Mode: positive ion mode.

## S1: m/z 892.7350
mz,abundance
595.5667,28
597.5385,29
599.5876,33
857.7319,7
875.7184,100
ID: Best ion formula, uncertain: C57H98NO6+. Retention time: 1569 s.

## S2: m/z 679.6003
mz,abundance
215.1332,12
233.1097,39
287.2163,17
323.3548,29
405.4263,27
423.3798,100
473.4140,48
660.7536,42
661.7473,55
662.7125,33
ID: Best ion formula, uncertain: C46H79O3+. This scan alone may not settle the call. Retention time: 1563 s.

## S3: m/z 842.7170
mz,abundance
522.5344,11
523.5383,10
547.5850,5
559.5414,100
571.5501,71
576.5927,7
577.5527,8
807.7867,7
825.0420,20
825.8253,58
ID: Best ion formula, uncertain: C53H96NO6+. This scan alone may not settle the call. Retention time: 1585 s.

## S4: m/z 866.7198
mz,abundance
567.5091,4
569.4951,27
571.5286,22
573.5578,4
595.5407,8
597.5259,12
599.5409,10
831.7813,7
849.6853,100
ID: Assigned ions: 595.5407 C41H71O2+, 571.5286 C35H71O5+. Best ion formula, uncertain: C55H96NO6+. Retention time: 1569 s.

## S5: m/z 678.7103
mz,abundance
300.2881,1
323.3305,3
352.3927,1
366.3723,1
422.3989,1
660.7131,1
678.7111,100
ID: Best ion formula, uncertain: C45H92NO2+. This scan alone may not settle the call. Retention time: 1565 s.

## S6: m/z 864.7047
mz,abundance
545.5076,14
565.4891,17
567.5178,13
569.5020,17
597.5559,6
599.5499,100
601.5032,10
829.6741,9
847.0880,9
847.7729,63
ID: Peaks explained: 597.5559 C41H73O2+, 545.5076 C40H65+. Best ion formula, uncertain: C55H94NO6+. Retention time: 1557 s.

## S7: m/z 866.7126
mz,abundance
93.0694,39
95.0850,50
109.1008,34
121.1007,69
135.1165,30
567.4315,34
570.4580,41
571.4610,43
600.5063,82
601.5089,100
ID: Best ion formula, uncertain: C55H94NO6+. The selected precursor is its M+2 isotope peak. Retention time: 1560 s.

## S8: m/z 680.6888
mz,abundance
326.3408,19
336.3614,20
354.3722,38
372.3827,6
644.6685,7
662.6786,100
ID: Mass differences fit H2O to 662.6786. Likely the lipid Cer 44:0;O2 (C44H89NO3, [M+H]+). Retention time: 1573 s.

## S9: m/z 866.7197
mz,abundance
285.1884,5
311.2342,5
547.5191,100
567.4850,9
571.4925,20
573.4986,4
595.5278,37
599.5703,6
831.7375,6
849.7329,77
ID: Fragments: 595.5278 C37H71O5+, 571.4925 C34H67O6+. Best ion formula, uncertain: C55H96NO6+. Retention time: 1579 s.

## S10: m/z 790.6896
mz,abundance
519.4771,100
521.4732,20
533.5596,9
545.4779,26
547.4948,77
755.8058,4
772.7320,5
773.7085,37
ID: The ion is C49H92NO6+. Class: Glycerolipids. This scan alone may not settle the call. Retention time: 1582 s.

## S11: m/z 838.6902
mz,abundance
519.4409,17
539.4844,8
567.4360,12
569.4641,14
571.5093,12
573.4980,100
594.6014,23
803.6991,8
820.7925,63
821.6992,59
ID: Best ion formula, uncertain: C53H92NO6+. Retention time: 1554 s.

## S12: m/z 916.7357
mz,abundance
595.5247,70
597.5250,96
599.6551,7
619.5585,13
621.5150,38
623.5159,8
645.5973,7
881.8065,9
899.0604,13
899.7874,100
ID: Best ion formula, uncertain: C59H98NO6+. Class: Glycerolipids. Retention time: 1571 s.

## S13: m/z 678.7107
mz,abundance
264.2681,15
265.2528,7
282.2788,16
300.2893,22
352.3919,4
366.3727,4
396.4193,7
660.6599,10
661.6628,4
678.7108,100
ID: Best ion formula, uncertain: C45H92NO2+. This scan alone may not settle the call. Retention time: 1554 s.

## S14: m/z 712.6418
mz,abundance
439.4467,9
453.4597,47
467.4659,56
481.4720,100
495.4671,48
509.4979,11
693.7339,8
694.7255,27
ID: The ion is C43H86NO6+. This scan alone may not settle the call. Retention time: 1556 s.

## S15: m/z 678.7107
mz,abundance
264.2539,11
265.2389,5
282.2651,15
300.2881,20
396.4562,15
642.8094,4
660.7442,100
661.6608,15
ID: Best ion formula, uncertain: C45H92NO2+. This scan alone may not settle the call. Retention time: 1554 s.

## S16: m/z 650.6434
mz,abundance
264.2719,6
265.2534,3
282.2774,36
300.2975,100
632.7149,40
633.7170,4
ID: Best ion formula, uncertain: C42H84NO3+. Retention time: 1554 s.

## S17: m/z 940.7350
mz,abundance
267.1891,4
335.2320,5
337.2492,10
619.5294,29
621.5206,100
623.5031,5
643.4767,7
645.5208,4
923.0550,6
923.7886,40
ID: Peaks explained: 623.5031 C41H67O4+, 621.5206 C42H69O3+, 619.5294 C39H71O5+. Best ion formula, uncertain: C61H98NO6+. Retention time: 1553 s.

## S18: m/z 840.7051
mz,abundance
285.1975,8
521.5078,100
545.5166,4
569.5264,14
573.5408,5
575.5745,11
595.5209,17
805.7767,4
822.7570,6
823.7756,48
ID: Best ion formula, uncertain: C53H94NO6+. Retention time: 1583 s.

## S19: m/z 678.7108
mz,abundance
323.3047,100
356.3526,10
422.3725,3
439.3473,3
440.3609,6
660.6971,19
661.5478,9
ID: Best ion formula, uncertain: C45H92NO2+. This scan alone may not settle the call. Retention time: 1585 s.

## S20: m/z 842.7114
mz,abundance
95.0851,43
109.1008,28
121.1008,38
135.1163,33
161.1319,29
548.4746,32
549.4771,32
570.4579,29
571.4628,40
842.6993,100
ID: Best ion formula, uncertain: C53H94NO6+. The selected precursor is its M+2 isotope peak. Retention time: 1568 s.

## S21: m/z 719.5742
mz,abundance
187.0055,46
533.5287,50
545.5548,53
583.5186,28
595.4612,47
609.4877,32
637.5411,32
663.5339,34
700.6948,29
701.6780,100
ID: The ion is C51H75O2+. This scan alone may not settle the call. Retention time: 1583 s.

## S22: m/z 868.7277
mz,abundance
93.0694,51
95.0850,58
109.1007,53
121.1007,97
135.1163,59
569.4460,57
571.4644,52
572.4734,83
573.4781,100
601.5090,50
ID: Best ion formula, uncertain: C55H96NO6+. The selected precursor is its M+2 isotope peak. Retention time: 1575 s.

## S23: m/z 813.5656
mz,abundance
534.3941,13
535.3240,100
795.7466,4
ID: Likely formula C53H72N4O3 ([M+H]+, ion C53H73N4O3+). This scan alone may not settle the call. Retention time: 1567 s.
Candidates for C53H72N4O3 [M+H]+, with the chance of each: C=CC1=C(C)C2=NC1=CC1=NC(=CC3=C(C)C4=C(O)CC(=C5NC(=C2)C(C)C5CCC(=O)OCC=C(C)CCCC(C)CCCC(C)CCCC(C)C)C4=N3)C(CC)=C1C: 0.33 | other: 0.67

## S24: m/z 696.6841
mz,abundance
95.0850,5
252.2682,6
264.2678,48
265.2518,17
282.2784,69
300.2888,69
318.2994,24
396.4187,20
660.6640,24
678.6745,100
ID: Mass differences fit H2O to 678.6745, 2 H2O to 660.6640. Fragment formulas: 678.6745 C44H88NO3+, 300.2888 C18H38NO2+, 282.2784 C18H36NO+. A weak lead: Cer 44:0;O3, C44H89NO4, [M+H]+. Retention time: 1561 s.

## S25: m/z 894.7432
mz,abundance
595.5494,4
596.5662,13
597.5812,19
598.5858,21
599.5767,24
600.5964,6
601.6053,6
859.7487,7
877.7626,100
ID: Best ion formula, uncertain: C57H98NO6+. The selected precursor is its M+2 isotope peak. Retention time: 1580 s.

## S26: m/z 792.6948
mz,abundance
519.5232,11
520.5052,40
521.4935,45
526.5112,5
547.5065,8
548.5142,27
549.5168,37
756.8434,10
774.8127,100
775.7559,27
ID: Best ion formula, uncertain: C49H92NO6+. The selected precursor is its M+2 isotope peak. Retention time: 1577 s.

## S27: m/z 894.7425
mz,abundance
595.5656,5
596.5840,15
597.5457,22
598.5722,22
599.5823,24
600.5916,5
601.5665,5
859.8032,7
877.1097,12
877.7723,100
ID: Best ion formula, uncertain: C57H98NO6+. The selected precursor is its M+2 isotope peak. Retention time: 1571 s.

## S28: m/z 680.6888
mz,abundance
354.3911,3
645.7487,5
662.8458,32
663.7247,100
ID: Likely inorganic or metal-containing ion. Retention time: 1572 s.

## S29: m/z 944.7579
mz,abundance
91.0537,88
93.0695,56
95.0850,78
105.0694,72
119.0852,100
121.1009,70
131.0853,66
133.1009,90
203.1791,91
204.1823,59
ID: Best ion formula, uncertain: C61H100NO6+. Retention time: 1581 s.

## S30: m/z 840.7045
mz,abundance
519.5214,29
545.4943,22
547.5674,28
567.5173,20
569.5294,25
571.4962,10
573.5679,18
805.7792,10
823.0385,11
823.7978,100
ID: Best ion formula, uncertain: C53H94NO6+. Retention time: 1573 s.

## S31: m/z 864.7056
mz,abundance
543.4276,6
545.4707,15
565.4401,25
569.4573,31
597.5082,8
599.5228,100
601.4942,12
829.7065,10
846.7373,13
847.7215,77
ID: Main product ions: 599.5228 C36H71O6+, 569.4573 C37H61O4+. Best ion formula, uncertain: C55H94NO6+. Retention time: 1567 s.

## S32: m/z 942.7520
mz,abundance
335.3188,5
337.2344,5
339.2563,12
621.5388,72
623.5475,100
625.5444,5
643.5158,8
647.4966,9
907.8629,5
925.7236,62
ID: Mass differences fit NH3 to 925.7236. Main product ions: 925.7236 C61H97O6+, 621.5388 C46H69+. Best ion formula, uncertain: C61H100NO6+. Retention time: 1586 s.

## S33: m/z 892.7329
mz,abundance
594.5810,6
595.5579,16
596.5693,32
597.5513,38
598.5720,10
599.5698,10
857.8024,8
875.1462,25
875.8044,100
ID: Best ion formula, uncertain: C57H98NO6+. Some main peaks are unassigned, so the spectrum may be mixed. Retention time: 1550 s.

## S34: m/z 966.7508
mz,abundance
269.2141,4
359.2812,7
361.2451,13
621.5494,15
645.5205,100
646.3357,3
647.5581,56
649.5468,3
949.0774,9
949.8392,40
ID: Best ion formula, uncertain: C63H100NO6+. Retention time: 1571 s.

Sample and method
Source given for the study: soil microbial community
MS platform: LTQ Orbitrap Velos Pro
Study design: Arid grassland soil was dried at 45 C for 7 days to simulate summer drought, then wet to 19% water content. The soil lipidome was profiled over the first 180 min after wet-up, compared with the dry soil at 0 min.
Sample metadata: time: 0 min after wet-up; material: arid grassland soil; treatment: dry soil, no rewetting; method: LC-MS/MS positive mode, reversed-phase lipidomics
Title: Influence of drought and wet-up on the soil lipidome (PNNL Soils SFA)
